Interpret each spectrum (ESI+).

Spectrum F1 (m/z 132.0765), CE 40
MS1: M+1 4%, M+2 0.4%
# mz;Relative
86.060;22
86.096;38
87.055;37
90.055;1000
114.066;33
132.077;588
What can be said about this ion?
Likely Creatine, CN(CC(=O)O)C(=N)N (C4H9N3O2, [M+H]+). Class: Carboxylic acids and derivatives. Estimated probability 0.88. Observed at 8.6 min.
Possible structures for C4H9N3O2 [M+H]+ (probability): 88% Creatine, CN(CC(=O)O)C(=N)N; 12% other
Assigned peaks: 132.077 C4H10N3O2+ precursor; 90.055 C3H8NO2+ (loss of CH2N2)

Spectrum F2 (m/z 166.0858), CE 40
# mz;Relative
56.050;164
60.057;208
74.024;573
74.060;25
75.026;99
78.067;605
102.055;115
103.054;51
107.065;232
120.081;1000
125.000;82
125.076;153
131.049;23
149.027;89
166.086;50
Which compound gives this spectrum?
Likely Phenylalanine, NC(Cc1ccccc1)C(=O)O (C9H11NO2, [M+H]+). Class: Carboxylic acids and derivatives. Estimated probability 0.83. The spectrum may be mixed. Observed at 8.7 min.
Possible structures for C9H11NO2 [M+H]+ (probability): 83% Phenylalanine, NC(Cc1ccccc1)C(=O)O; 3% 2-amino-2-cyclohepta-2,4,6-trien-1-ylacetic acid, NC(C(=O)O)C1C=CC=CC=C1; 14% other
Assigned peaks: 166.086 C9H12NO2+ precursor; 120.081 C8H10N+ phenylalanine immonium; 103.054 C8H7+ (loss of CH5NO2); 102.055 C4H8NO2+ (loss of C5H4); 74.024 C2H4NO2+ (loss of C7H8); 56.050 C3H6N+ (loss of C6H6O2)

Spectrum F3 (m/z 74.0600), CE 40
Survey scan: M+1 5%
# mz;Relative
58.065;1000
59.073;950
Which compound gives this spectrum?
Composition C3H8NO+; not identified further. Observed at 8.7 min.

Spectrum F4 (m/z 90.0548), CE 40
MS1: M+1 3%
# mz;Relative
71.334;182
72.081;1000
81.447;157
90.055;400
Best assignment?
Composition C3H8NO2+; not identified further. A better scan would help confirm this. Some main peaks are unassigned, so the spectrum may be mixed. Observed at 8.7 min.

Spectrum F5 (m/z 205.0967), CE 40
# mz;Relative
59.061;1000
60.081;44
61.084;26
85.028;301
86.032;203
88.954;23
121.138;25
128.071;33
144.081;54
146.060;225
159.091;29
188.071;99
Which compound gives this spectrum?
[M+H]+ of C11H12N2O2; best candidate, uncertain: Tryptophan, NC(Cc1c[nH]c2ccccc12)C(=O)O. Estimated probability 0.52. The spectrum may be mixed. Observed at 8.8 min.
Possible structures for C11H12N2O2 [M+H]+ (probability): 52% Tryptophan, NC(Cc1c[nH]c2ccccc12)C(=O)O; 48% other
Assigned peaks: 188.071 C11H10NO2+ (loss of NH3); 146.060 C9H8NO+ (loss of C2H5NO); 144.081 C10H10N+ (loss of CH3NO2); 85.028 C4H5O2+ (loss of C7H8N2); 59.061 C2H7N2+ (loss of C9H6O2)

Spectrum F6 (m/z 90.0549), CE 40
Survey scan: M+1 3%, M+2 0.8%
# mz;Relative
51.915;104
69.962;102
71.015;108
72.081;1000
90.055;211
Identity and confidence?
Composition C3H8NO2+; not identified further. Some main peaks are unassigned, so the spectrum may be mixed. Observed at 8.9 min.

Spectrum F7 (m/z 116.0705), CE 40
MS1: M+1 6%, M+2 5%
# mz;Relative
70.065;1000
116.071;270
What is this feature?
[M+H]+ of C5H9NO2; probably Proline, O=C(O)C1CCCN1 or a near isomer. Estimated probability 0.78. Observed at 9.0 min.
Possible structures for C5H9NO2 [M+H]+ (probability): 39% Proline, O=C(O)C1CCCN1; 61% other
Assigned peaks: 116.071 C5H10NO2+ precursor; 70.065 C4H8N+ (loss of CH2O2)

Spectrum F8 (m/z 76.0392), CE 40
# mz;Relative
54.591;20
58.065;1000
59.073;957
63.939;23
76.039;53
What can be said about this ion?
Composition C2H6NO2+; not identified further. Some main peaks are unassigned, so the spectrum may be mixed. The spectrum may be mixed. Observed at 9.0 min.

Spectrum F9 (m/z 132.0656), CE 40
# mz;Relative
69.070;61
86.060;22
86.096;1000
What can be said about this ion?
Composition C5H10NO3+; not identified further. Some main peaks are unassigned, so the spectrum may be mixed. The spectrum may be mixed. Observed at 9.1 min.

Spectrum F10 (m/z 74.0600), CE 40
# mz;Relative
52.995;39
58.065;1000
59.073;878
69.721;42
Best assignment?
Composition C3H8NO+; not identified further. The spectrum may be mixed. Observed at 9.2 min.

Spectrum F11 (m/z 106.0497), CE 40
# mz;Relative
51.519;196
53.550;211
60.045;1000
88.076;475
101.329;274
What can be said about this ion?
Composition C3H8NO3+; not identified further. A better scan would help confirm this. Some main peaks are unassigned, so the spectrum may be mixed. The spectrum may be mixed. Observed at 9.3 min.

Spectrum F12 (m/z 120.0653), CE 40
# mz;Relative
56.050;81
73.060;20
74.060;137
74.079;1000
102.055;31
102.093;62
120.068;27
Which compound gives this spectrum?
Composition C4H10NO3+; not identified further. Some main peaks are unassigned, so the spectrum may be mixed. The spectrum may be mixed. Observed at 9.3 min.

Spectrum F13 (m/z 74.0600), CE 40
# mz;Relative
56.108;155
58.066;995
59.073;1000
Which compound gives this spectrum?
Composition C3H8NO+; not identified further. Some main peaks are unassigned, so the spectrum may be mixed. Observed at 9.4 min.

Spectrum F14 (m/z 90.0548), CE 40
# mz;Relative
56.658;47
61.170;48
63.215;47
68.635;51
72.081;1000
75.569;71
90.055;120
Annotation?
Composition C3H8NO2+; not identified further. A better scan would help confirm this. Some main peaks are unassigned, so the spectrum may be mixed. Observed at 9.5 min.

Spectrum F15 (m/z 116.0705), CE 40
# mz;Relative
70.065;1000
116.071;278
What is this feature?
Composition C5H10NO2+; not identified further. A better scan would help confirm this. Estimated probability 0.98. Observed at 9.5 min.
Assigned peaks: 116.071 C5H10NO2+ precursor; 70.065 C4H8N+ (loss of CH2O2)

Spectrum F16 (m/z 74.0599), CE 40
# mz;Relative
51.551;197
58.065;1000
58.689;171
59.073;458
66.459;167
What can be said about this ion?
Composition C3H8NO+; not identified further. Observed at 9.6 min.

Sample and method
Organism: Mus musculus
Instrument: Thermo Q Exactive Orbitrap
This injection: dose: 100 mg/kg; treatment: arginase inhibitor CB-1158; time: 2 hours after treatment; material: tumor interstitial fluid (pancreatic ductal adenocarcinoma); chromatography: HILIC; XBridge Amide (100 x 4.6mm,3.5um)
Dataset: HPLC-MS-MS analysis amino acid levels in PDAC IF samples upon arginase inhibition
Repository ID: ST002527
